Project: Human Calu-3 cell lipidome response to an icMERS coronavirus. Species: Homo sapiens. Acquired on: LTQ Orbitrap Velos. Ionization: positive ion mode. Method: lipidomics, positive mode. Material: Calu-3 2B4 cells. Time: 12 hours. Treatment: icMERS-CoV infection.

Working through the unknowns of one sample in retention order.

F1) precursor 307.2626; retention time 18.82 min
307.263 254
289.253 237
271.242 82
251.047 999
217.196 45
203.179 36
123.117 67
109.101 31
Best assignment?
The ion is C20H35O2+. Much of the strong signal is not assigned to this ion.

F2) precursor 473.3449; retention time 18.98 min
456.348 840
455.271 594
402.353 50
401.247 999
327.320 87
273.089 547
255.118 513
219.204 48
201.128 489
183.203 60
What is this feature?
The ion is C24H50NaO7+. Another ion of the same compound would help confirm this.

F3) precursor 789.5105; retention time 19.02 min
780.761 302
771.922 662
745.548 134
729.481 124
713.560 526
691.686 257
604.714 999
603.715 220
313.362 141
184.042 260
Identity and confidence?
Ion formula probably C40H73N2O13+. Another ion of the same compound would help confirm this. Much of the strong signal is not assigned to this ion.

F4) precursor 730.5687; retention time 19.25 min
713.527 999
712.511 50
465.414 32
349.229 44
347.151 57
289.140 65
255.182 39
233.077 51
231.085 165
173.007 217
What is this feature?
Ion formula probably C37H80NO12+. This scan alone may not settle the call.

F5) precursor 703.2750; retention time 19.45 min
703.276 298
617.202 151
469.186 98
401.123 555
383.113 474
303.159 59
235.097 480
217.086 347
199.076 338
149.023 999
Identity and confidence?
Ranked ion formulas (unconfirmed): C39H43O12+ (100% of fragment height). The first would be C39H42O12 as [M+H]+. Assuming C39H43O12+: main product ions: 617.202 C34H33O11+, 469.186 C26H29O8+, 401.123 C21H21O8+, 383.113 C21H19O7+, 303.159 C18H23O4+, 235.097 C13H15O4+, 217.086 C13H13O3+, 199.076 C13H11O2+, 149.023 C8H5O3+.

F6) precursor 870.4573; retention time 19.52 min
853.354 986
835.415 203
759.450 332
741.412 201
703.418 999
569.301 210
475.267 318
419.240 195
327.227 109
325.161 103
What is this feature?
Ion formula probably C54H64NO9+. This scan alone may not settle the call.

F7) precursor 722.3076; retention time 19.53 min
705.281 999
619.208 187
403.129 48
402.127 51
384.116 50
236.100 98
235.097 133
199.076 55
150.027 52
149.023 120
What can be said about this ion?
Mass differences fit NH3 to 705.281. Ranked ion formulas (unconfirmed): C35H46F2N3O11+ (96% of fragment height); C38H45FN3O10+ (96% of fragment height).

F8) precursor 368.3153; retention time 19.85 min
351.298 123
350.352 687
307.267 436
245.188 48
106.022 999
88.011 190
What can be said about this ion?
The ion is C22H42NO3+. This scan alone may not settle the call. Much of the strong signal is not assigned to this ion.
